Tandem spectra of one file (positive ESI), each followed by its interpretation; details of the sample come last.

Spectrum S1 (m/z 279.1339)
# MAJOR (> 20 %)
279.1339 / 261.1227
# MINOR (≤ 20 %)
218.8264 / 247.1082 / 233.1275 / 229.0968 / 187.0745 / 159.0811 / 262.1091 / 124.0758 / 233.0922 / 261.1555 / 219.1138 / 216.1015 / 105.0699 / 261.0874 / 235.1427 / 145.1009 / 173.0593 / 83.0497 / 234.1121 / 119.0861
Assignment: Best ion formula, uncertain: C14H19N2O4+. RT = 1.9 min

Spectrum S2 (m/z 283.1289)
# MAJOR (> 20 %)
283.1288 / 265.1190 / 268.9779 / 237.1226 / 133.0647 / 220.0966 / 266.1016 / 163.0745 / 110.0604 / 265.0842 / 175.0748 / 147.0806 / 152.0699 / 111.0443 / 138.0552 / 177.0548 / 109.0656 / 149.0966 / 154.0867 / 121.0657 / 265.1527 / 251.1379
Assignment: Best ion formula, uncertain: C13H19N2O5+. RT = 1.9 min.
Annotated peaks: 283.1288 C13H19N2O5+ (precursor); 265.1190 C13H17N2O4+; 220.0966 C12H14NO3+; 177.0548 C10H9O3+; 154.0867 C8H12NO2+; 149.0966 C10H13O+; 147.0806 C10H11O+; 138.0552 C7H8NO2+; 133.0647 C9H9O+; 121.0657 C8H9O+; 111.0443 C6H7O2+; 110.0604 C6H8NO+; 109.0656 C7H9O+

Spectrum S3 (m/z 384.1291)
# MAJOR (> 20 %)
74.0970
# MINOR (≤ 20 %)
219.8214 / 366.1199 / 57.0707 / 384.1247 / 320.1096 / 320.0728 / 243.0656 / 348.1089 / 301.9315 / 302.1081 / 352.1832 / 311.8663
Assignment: Ion C17H22NO9+, likely [M+H]+ of C17H21NO9; structure open. A better scan would help confirm this. RT = 1.9 min.
Annotated peaks: 366.1199 C17H20NO8+; 348.1089 C17H18NO7+; 243.0656 C14H11O4+; 74.0970 C4H12N+; 57.0707 C4H9+
Structure candidates for C17H21NO9 [M+H]+, most likely first: CC(=O)OC1C(=O)NC2OC(=O)C34CC(=O)OC3C(O)C(O)(C(C)(C)C)C214 (12%); none of these (88%)

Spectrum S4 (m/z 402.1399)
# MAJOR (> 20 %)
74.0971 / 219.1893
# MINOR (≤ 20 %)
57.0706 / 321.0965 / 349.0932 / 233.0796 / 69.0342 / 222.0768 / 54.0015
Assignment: Best ion formula, uncertain: C17H24NO10+. This ion alone may not settle the call. RT = 1.9 min.
Annotated peaks: 349.0932 C17H17O8+; 222.0768 C11H12NO4+; 74.0971 C4H12N+; 69.0342 C4H5O+; 57.0706 C4H9+

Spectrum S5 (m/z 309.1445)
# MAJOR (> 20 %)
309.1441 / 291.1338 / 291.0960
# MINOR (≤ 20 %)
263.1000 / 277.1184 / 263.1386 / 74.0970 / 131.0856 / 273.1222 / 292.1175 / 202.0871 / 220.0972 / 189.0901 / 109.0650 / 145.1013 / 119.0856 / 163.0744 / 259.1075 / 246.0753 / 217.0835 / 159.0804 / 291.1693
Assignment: Ion C15H21N2O5+, likely [M+H]+ of C15H20N2O5; structure open. RT = 1.9 min.
Annotated peaks: 309.1441 C15H21N2O5+ (precursor); 277.1184 C14H17N2O4+; 259.1075 C14H15N2O3+; 220.0972 C12H14NO3+; 217.0835 C8H13N2O5+; 202.0871 C12H12NO2+; 159.0804 C11H11O+; 145.1013 C11H13+; 131.0856 C10H11+; 119.0856 C9H11+; 109.0650 C7H9O+; 74.0970 C4H12N+

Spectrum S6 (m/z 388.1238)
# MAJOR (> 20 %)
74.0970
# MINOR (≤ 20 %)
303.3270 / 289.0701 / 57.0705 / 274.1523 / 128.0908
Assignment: Best ion formula, uncertain: C16H22NO10+. This ion alone may not settle the call. RT = 1.9 min.
Annotated peaks: 74.0970 C4H12N+; 57.0705 C4H9+

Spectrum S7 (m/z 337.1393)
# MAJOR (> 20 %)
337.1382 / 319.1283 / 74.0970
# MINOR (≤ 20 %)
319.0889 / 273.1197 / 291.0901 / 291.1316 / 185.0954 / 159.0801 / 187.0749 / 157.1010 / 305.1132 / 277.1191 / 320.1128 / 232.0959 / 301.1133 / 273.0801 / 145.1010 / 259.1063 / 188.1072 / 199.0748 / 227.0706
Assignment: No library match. Formula: undetermined. Losses from the precursor: NH3 to 320.1128, CH4O to 305.1132, C2H4O2 to 277.1191. Small ions: 74.0970 C4H12N+. RT = 2.0 min

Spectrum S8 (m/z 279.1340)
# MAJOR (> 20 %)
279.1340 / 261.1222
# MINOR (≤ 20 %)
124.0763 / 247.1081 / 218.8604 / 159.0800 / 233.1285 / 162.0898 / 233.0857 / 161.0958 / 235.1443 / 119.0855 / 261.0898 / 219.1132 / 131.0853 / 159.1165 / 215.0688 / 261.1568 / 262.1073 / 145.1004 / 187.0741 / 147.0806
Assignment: The ion is C14H19N2O4+. RT = 2.0 min.
Annotated peaks: 279.1340 C14H19N2O4+ (precursor); 262.1073 C14H16NO4+; 247.1081 C13H15N2O3+; 235.1443 C13H19N2O2+; 233.1285 C13H17N2O2+; 219.1132 C12H15N2O2+; 161.0958 C11H13O+; 159.1165 C12H15+; 159.0800 C11H11O+; 147.0806 C10H11O+; 131.0853 C10H11+; 124.0763 C7H10NO+; 119.0855 C9H11+

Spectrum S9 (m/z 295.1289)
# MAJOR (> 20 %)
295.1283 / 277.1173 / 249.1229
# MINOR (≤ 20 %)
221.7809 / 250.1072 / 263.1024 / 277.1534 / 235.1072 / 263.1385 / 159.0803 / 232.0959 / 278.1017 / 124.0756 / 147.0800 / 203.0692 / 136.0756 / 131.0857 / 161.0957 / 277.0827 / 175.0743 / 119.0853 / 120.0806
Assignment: Best ion formula, uncertain: C14H19N2O5+. RT = 2.0 min

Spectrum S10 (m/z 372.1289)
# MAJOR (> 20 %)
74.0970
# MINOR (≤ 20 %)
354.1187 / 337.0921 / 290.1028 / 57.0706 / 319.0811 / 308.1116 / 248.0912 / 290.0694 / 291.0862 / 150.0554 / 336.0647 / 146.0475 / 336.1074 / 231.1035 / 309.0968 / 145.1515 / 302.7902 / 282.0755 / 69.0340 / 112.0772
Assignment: Best ion formula, uncertain: C16H22NO9+. A better scan would help confirm this. RT = 2.0 min.
Annotated peaks: 354.1187 C16H20NO8+; 337.0921 C16H17O8+; 309.0968 C15H17O7+; 291.0862 C15H15O6+; 290.1028 C15H16NO5+; 150.0554 C8H8NO2+; 57.0706 C4H9+

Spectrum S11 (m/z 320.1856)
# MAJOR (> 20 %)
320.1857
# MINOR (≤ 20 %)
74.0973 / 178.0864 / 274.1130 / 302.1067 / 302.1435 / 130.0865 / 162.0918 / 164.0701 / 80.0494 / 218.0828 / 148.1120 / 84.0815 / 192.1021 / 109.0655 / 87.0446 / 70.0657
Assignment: Ion C18H26NO4+, likely [M+H]+ of C18H25NO4; structure open. RT = 2.0 min.
Annotated peaks: 320.1857 C18H26NO4+ (precursor); 192.1021 C11H14NO2+; 178.0864 C10H12NO2+; 164.0701 C9H10NO2+; 162.0918 C10H12NO+; 148.1120 C10H14N+; 130.0865 C6H12NO2+; 109.0655 C7H9O+; 87.0446 C4H7O2+; 84.0815 C5H10N+; 80.0494 C5H6N+; 74.0973 C4H12N+; 70.0657 C4H8N+

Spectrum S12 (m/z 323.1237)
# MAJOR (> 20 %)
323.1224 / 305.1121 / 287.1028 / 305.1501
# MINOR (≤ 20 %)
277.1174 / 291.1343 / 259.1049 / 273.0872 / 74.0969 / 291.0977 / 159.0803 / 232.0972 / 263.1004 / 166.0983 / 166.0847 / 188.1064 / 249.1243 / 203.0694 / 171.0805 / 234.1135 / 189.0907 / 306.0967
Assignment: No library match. Formula: undetermined. Losses from the precursor: CH4O to 291.0977, 2 H2O to 287.1028, C2H2O3 to 249.1243. Small ions: 171.0805 C12H11O+, 166.0983 C8H12N3O+, 74.0969 C4H12N+. RT = 2.0 min

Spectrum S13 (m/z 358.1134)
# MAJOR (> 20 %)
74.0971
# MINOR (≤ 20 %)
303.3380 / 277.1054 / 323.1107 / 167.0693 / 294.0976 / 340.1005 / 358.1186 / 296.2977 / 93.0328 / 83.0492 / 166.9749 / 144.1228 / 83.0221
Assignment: Best ion formula, uncertain: C15H20NO9+. A better scan would help confirm this. RT = 2.0 min.
Annotated peaks: 294.0976 C14H16NO6+; 93.0328 C6H5O+; 83.0492 C5H7O+; 74.0971 C4H12N+

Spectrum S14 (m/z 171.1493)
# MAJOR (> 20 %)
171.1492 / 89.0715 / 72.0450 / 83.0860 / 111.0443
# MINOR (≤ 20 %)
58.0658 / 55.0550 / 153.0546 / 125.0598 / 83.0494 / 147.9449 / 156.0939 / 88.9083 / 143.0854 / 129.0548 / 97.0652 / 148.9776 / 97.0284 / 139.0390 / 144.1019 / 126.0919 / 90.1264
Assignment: Ion C9H19N2O+, likely [M+H]+ of C9H18N2O; structure open. RT = 2.0 min.
Annotated peaks: 171.1492 C9H19N2O+ (precursor); 89.0715 C3H9N2O+; 83.0860 C6H11+; 83.0494 C5H7O+; 72.0450 C3H6NO+; 58.0658 C3H8N+; 55.0550 C4H7+
Structure candidates for C9H18N2O [M+H]+, most likely first: 3-Cyclohexyl-1,1-dimethylurea, CN(C)C(=O)NC1CCCCC1 (13%); none of these (87%)

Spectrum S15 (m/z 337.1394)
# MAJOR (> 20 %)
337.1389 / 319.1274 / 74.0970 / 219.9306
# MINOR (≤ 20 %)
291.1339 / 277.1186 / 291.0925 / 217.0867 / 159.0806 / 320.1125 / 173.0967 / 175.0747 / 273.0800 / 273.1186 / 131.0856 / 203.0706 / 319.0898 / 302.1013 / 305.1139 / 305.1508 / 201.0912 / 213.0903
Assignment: Best ion formula, uncertain: C16H21N2O6+. A better scan would help confirm this. RT = 2.0 min.
Annotated peaks: 337.1389 C16H21N2O6+ (precursor); 305.1139 C15H17N2O5+; 291.1339 C15H19N2O4+; 277.1186 C14H17N2O4+; 217.0867 C13H13O3+; 203.0706 C12H11O3+; 201.0912 C13H13O2+; 173.0967 C12H13O+; 159.0806 C11H11O+; 131.0856 C10H11+; 74.0970 C4H12N+

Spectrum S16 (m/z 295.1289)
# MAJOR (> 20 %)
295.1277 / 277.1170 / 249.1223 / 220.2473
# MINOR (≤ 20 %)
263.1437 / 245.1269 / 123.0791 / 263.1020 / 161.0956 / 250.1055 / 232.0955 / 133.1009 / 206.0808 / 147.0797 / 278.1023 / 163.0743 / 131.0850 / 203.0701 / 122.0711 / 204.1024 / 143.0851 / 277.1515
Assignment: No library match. Formula: undetermined. Losses from the precursor: NH3 to 278.1023. RT = 2.1 min

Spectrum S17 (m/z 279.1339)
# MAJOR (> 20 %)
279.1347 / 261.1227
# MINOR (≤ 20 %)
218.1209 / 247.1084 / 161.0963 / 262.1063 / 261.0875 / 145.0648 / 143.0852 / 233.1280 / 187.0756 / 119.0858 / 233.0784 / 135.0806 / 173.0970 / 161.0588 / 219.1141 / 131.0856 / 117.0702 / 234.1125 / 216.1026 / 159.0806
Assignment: Ion C14H19N2O4+, likely [M+H]+ of C14H18N2O4; structure open. A better scan would help confirm this. RT = 2.1 min.
Annotated peaks: 279.1347 C14H19N2O4+ (precursor); 247.1084 C13H15N2O3+; 234.1125 C13H16NO3+; 219.1141 C12H15N2O2+; 216.1026 C13H14NO2+; 187.0756 C12H11O2+; 173.0970 C12H13O+; 161.0963 C11H13O+; 159.0806 C11H11O+; 145.0648 C10H9O+; 143.0852 C11H11+; 135.0806 C9H11O+; 131.0856 C10H11+; 119.0858 C9H11+; 117.0702 C9H9+
Structure candidates for C14H18N2O4 [M+H]+, most likely first: alpha-ribazole, Cc1cc2ncn(C3OC(CO)C(O)C3O)c2cc1C (10%); none of these (90%)

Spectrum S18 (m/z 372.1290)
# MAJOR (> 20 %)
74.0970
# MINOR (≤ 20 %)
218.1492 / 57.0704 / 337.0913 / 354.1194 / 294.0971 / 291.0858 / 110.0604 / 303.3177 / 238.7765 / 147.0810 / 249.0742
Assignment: Best ion formula, uncertain: C16H22NO9+. A better scan would help confirm this. RT = 2.1 min.
Annotated peaks: 354.1194 C16H20NO8+; 294.0971 C14H16NO6+; 57.0704 C4H9+

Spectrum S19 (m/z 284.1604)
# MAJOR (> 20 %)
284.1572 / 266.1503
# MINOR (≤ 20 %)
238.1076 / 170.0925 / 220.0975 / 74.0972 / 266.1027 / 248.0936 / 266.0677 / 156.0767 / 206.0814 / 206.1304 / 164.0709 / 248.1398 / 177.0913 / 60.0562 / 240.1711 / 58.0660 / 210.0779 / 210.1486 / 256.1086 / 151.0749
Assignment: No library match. Ranked ion formulas (unconfirmed): C13H22N3O4+ (score 0.92, explains 59%). Top candidate: [M+H]+ of C13H21N3O4. Under C13H22N3O4+: main product ions: 266.1503 C13H20N3O3+, 248.1398 C13H18N3O2+, 240.1711 C12H22N3O2+, 238.1076 C12H16NO4+, 220.0975 C12H14NO3+, 210.1486 C12H20NO2+, 206.0814 C11H12NO3+, 177.0913 C11H13O2+, 170.0925 C7H12N3O2+, 164.0709 C9H10NO2+, 156.0767 C6H10N3O2+, 151.0749 C9H11O2+, 74.0972 C4H12N+, 58.0660 C3H8N+. Losses from the precursor: H2O to 266.1503, 2 H2O to 248.1398, CO2 to 240.1711. RT = 2.1 min

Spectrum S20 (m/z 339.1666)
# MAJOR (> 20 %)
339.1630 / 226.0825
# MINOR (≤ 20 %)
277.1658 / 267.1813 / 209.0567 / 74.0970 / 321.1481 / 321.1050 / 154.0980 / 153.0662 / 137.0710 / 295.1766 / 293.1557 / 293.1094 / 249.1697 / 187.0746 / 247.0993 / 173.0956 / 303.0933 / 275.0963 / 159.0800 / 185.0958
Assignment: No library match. Ranked ion formulas (unconfirmed): C15H23N4O5+ (score 0.13, explains 58%). Small ions: 154.0980 C7H12N3O+, 153.0662 C7H9N2O2+, 137.0710 C7H9N2O+, 74.0970 C4H12N+. RT = 2.1 min

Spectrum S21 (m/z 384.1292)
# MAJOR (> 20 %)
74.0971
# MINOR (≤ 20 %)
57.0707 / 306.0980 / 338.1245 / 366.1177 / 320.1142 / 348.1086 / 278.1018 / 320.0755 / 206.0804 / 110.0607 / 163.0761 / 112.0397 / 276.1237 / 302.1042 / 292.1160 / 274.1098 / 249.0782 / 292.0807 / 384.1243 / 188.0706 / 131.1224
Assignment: Best ion formula, uncertain: C17H22NO9+. A better scan would help confirm this. RT = 2.1 min.
Annotated peaks: 348.1086 C17H18NO7+; 338.1245 C16H20NO7+; 320.1142 C16H18NO6+; 306.0980 C15H16NO6+; 276.1237 C15H18NO4+; 188.0706 C11H10NO2+; 163.0761 C10H11O2+; 112.0397 C5H6NO2+; 110.0607 C6H8NO+; 74.0971 C4H12N+; 57.0707 C4H9+

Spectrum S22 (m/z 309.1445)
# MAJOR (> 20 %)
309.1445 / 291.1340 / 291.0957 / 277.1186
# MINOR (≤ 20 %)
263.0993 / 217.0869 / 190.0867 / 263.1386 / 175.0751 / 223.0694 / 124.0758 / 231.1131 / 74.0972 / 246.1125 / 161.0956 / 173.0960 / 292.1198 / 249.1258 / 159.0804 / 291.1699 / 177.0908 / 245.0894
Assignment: Ion C15H21N2O5+, likely [M+H]+ of C15H20N2O5; structure open. RT = 2.1 min.
Annotated peaks: 309.1445 C15H21N2O5+ (precursor); 291.1340 C15H19N2O4+; 277.1186 C14H17N2O4+; 246.1125 C14H16NO3+; 231.1131 C13H15N2O2+; 217.0869 C13H13O3+; 190.0867 C11H12NO2+; 177.0908 C11H13O2+; 175.0751 C11H11O2+; 173.0960 C12H13O+; 161.0956 C11H13O+; 159.0804 C11H11O+; 124.0758 C7H10NO+; 74.0972 C4H12N+

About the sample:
Source given for the study: environmental samples
Acquired on: Q Exactive
Run details: setting: CTD cast seawater; material: seawater dissolved organic matter (PPL extract); method: LC-MS/MS positive mode, Q Exactive
Title: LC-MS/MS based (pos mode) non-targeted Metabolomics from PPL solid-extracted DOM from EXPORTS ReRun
